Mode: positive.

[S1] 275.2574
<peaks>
257.1511:40
252.9617:33
248.8998:23
247.1388:117
246.9428:51
229.1279:39
225.9145:33
220.9052:33
206.9542:32
165.0885:20
107.0700:635 = C4H11O3+ (loss of C12H24)
99.1164:38
97.1006:26
90.9764:999
90.0627:25
89.0594:917
85.1009:321 = C6H13+ (loss of C10H22O3)
73.0282:44 = C3H5O2+
71.0853:576 = C5H11+
69.0698:32
59.0490:156 = C3H7O+
57.0697:778 = C4H9+
</peaks>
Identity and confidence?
Composition C16H35O3+; not identified further. Class: Organooxygen compounds. Confidence 1.00. RT = 6.6 min

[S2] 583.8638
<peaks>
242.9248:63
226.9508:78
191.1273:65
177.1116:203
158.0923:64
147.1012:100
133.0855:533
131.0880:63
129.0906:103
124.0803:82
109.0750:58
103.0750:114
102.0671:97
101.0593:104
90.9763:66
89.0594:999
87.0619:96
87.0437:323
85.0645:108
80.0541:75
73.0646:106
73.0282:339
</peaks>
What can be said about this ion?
Low-mass fragments fit 158.0923 C6H12N3O2+, 147.1012 C7H15O3+, 129.0906 C7H13O2+, 103.0750 C5H11O2+, 101.0593 C5H9O2+, 89.0594 C4H9O2+, 87.0437 C4H7O2+, 85.0645 C5H9O+, 73.0646 C4H9O+, 73.0282 C3H5O2+. Possible markers: 89.0594 (polyethylene glycol unit). RT = 6.6 min

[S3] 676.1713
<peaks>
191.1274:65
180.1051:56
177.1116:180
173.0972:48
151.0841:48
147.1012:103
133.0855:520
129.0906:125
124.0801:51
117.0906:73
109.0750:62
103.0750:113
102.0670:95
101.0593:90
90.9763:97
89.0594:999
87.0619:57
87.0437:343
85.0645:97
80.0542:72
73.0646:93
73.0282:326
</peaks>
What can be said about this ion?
Low-mass fragments fit 147.1012 C7H15O3+, 129.0906 C7H13O2+, 117.0906 C6H13O2+, 103.0750 C5H11O2+, 101.0593 C5H9O2+, 89.0594 C4H9O2+, 87.0437 C4H7O2+, 85.0645 C5H9O+, 73.0646 C4H9O+, 73.0282 C3H5O2+. Possible markers: 89.0594 (polyethylene glycol unit). Formula candidates: C27H34NO19+ 0.17. RT = 6.7 min

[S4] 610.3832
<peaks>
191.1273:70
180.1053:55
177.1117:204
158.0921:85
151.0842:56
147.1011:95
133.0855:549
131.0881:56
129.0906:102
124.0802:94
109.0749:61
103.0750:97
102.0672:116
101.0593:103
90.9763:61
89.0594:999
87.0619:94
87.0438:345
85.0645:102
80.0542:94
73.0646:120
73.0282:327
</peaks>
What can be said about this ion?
Low-mass fragments fit 158.0921 C6H12N3O2+, 147.1011 C7H15O3+, 129.0906 C7H13O2+, 103.0750 C5H11O2+, 101.0593 C5H9O2+, 89.0594 C4H9O2+, 87.0438 C4H7O2+, 85.0645 C5H9O+, 73.0646 C4H9O+, 73.0282 C3H5O2+. Possible markers: 89.0594 (polyethylene glycol unit). RT = 6.7 min

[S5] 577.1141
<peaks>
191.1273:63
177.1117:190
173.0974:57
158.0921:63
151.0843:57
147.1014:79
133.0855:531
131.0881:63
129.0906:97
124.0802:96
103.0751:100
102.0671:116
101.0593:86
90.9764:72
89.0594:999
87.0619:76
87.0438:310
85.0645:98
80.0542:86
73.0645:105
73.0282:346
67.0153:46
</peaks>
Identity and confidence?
Low-mass fragments fit 158.0921 C6H12N3O2+, 147.1014 C7H15O3+, 129.0906 C7H13O2+, 103.0751 C5H11O2+, 101.0593 C5H9O2+, 89.0594 C4H9O2+, 87.0438 C4H7O2+, 85.0645 C5H9O+, 73.0645 C4H9O+, 73.0282 C3H5O2+. Possible markers: 89.0594 (polyethylene glycol unit). RT = 6.7 min

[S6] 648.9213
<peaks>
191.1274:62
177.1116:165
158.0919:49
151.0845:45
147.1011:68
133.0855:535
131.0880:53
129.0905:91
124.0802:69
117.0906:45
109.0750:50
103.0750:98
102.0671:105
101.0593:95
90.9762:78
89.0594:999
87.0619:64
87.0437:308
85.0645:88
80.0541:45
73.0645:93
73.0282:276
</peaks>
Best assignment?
Low-mass fragments fit 147.1011 C7H15O3+, 129.0905 C7H13O2+, 103.0750 C5H11O2+, 101.0593 C5H9O2+, 89.0594 C4H9O2+, 87.0437 C4H7O2+, 85.0645 C5H9O+, 73.0645 C4H9O+, 73.0282 C3H5O2+. Possible markers: 89.0594 (polyethylene glycol unit). RT = 6.7 min

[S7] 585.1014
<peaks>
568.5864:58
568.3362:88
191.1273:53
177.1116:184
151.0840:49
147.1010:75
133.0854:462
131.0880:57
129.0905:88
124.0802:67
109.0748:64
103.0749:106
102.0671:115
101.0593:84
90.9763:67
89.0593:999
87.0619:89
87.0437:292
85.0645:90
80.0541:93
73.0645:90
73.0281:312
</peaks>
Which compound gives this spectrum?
Low-mass fragments fit 147.1010 C7H15O3+, 129.0905 C7H13O2+, 103.0749 C5H11O2+, 101.0593 C5H9O2+, 89.0593 C4H9O2+, 87.0437 C4H7O2+, 85.0645 C5H9O+, 73.0645 C4H9O+, 73.0281 C3H5O2+. Possible markers: 89.0593 (polyethylene glycol unit). Formula candidates: C31H21O12+ 0.23. RT = 6.7 min

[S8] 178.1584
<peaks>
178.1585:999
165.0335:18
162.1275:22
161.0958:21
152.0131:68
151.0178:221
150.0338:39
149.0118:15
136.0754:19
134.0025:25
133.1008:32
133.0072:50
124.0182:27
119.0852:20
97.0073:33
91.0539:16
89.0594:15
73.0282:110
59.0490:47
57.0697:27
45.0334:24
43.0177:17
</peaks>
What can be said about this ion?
Ion formula probably C12H20N+. RT = 6.7 min

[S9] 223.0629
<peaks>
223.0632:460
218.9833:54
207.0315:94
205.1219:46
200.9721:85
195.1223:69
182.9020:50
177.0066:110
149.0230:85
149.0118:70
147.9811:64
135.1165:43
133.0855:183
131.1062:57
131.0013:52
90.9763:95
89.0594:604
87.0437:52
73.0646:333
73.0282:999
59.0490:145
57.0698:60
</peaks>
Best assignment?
Low-mass fragments fit 131.1062 C7H15O2+, 89.0594 C4H9O2+, 87.0437 C4H7O2+, 73.0646 C4H9O+, 73.0282 C3H5O2+, 59.0490 C3H7O+, 57.0698 C4H9+. Possible markers: 89.0594 (polyethylene glycol unit). RT = 6.7 min

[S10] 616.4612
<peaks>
191.1272:65 = C9H19O4+
177.1116:182 = C8H17O4+
158.0921:65
157.1219:78 = C9H17O2+
147.1013:80 = C7H15O3+
146.0933:62
133.0855:536
129.0906:99 = C7H13O2+
124.0802:78
117.0907:173 = C6H13O2+
109.0749:67
103.0750:103 = C5H11O2+
102.0671:120
101.0593:108 = C5H9O2+
99.0801:163 = C6H11O+
89.0594:999 = C4H9O2+
87.0620:105
87.0438:296 = C4H7O2+
85.0645:145 = C5H9O+
80.0541:99
73.0645:118 = C4H9O+
73.0282:308 = C3H5O2+
</peaks>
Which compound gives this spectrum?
Likely formula C30H62O11 ([M+NH4]+, ion C30H66NO11+). Confidence 0.88. RT = 6.7 min

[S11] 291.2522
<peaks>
273.1461:21
263.1159:150
262.9916:35
245.1059:47
234.9968:25
205.0741:36
151.0961:151 = C6H15O4+ (loss of C10H20)
133.0857:131
107.9667:28
107.0700:248 = C4H11O3+ (loss of C12H24O)
101.0593:40
99.1165:29
90.9764:135
89.0594:999
85.1009:336 = C6H13+
73.0645:22
73.0282:23
72.0888:21
71.0853:355 = C5H11+
69.0698:27
59.0490:55 = C3H7O+
57.0697:406 = C4H9+
</peaks>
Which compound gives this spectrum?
[M+H]+ of C16H34O4; a weak lead is 2-[2-(2-decoxyethoxy)ethoxy]ethanol, CCCCCCCCCCOCCOCCOCCO or something close to it. Confidence 0.54. RT = 6.7 min.
Chance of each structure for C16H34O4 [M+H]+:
2-[2-(2-decoxyethoxy)ethoxy]ethanol, CCCCCCCCCCOCCOCCOCCO 54%
2-[2-(2-decan-2-yloxyethoxy)ethoxy]ethanol, CCCCCCCCC(C)OCCOCCOCCO 4%
not listed 42%

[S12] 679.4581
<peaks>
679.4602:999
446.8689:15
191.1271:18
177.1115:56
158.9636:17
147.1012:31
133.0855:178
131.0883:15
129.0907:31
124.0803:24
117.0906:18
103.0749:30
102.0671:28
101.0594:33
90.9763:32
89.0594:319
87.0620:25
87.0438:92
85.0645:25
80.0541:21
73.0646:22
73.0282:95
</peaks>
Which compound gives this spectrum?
Low-mass fragments fit 147.1012 C7H15O3+, 129.0907 C7H13O2+, 117.0906 C6H13O2+, 103.0749 C5H11O2+, 101.0594 C5H9O2+, 89.0594 C4H9O2+, 87.0438 C4H7O2+, 85.0645 C5H9O+, 73.0646 C4H9O+, 73.0282 C3H5O2+. Possible markers: 89.0594 (polyethylene glycol unit). Formula candidates: C33H68NaO12+ 0.15. RT = 6.7 min

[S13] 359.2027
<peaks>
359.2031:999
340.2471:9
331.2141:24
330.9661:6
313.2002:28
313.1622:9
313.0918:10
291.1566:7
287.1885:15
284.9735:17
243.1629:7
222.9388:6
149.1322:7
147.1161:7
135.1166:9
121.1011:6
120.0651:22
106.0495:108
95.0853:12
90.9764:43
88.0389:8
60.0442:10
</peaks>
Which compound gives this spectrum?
Ion formula probably C16H32NaO7+. This ion alone may not settle the call. RT = 6.7 min

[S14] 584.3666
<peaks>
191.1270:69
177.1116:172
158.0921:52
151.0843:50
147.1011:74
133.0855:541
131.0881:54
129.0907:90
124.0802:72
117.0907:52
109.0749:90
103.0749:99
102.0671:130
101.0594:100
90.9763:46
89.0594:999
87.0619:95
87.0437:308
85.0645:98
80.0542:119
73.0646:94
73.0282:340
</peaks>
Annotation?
Low-mass fragments fit 158.0921 C6H12N3O2+, 147.1011 C7H15O3+, 129.0907 C7H13O2+, 117.0907 C6H13O2+, 103.0749 C5H11O2+, 101.0594 C5H9O2+, 89.0594 C4H9O2+, 87.0437 C4H7O2+, 85.0645 C5H9O+, 73.0646 C4H9O+, 73.0282 C3H5O2+. Possible markers: 89.0594 (polyethylene glycol unit). RT = 6.7 min

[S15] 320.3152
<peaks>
275.1606:39
252.9404:107
251.9441:31
184.8884:38
171.1375:67 = C10H19O2+ (loss of C8H23NO)
151.0960:166
133.0855:150
107.0699:73 = C4H11O3+
101.0593:66 = C5H9O2+
90.9763:190
90.0627:108
89.0594:999
87.0438:38
86.1043:27
85.1009:209 = C6H13+
73.0282:25
72.0887:41
71.0853:348 = C5H11+
69.0697:35
59.0490:111 = C3H7O+
58.0731:29
57.0697:462 = C4H9+
</peaks>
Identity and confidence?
Ion formula probably C18H42NO3+. Confidence 0.70. RT = 6.7 min.
Chance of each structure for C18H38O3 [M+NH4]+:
2-(2-tetradecoxyethoxy)ethanol, CCCCCCCCCCCCCCOCCOCCO 23%
not listed 77%

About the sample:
Organism: Archangium primigenium
MS platform: Orbitrap Fusion
Method: Orbitrap Fusion
Project: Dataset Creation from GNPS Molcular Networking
